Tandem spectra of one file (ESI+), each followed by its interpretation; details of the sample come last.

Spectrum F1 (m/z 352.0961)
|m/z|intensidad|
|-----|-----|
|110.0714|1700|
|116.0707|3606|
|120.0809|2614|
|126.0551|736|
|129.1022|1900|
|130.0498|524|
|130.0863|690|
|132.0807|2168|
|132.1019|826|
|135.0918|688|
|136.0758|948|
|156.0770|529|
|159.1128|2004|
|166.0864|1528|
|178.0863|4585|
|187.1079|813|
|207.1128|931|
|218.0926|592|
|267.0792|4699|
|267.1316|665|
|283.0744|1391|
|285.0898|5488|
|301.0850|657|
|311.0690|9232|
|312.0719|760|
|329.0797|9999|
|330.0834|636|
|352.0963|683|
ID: Ion formula probably C15H18N3O5S+. This ion alone may not settle the call. Estimated probability 0.59. RT 138 s.

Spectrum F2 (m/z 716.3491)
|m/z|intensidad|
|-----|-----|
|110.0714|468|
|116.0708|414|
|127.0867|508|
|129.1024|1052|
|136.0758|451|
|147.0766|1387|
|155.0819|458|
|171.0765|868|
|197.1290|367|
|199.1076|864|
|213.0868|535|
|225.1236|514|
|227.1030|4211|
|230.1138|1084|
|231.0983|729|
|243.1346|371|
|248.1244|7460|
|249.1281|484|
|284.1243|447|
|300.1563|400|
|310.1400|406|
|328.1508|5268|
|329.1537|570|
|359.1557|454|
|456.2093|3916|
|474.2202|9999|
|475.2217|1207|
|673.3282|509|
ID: Ion formula probably C30H50N7O13+. Estimated probability 0.68. RT 132 s.

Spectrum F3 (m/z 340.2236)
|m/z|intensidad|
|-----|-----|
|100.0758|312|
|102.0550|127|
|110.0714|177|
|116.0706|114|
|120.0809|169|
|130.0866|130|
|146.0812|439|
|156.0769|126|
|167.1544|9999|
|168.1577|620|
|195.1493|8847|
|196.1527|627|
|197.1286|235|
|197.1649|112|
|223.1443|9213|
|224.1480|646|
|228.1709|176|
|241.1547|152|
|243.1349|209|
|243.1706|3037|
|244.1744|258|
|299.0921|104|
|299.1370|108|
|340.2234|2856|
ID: Ion formula probably C17H30N3O4+. Estimated probability 0.78. RT 132 s.

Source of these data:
Organism or sample type: Rhodococcus sp. OK269
Mass spectrometer: Q Exactive
Method: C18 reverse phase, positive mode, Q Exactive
Strain: Rhodococcus sp. OK269
Extract: methanol-water (1:1)
Material: culture supernatant
Medium: R2A
Study: Populus trees 153 microbial isolates
Repository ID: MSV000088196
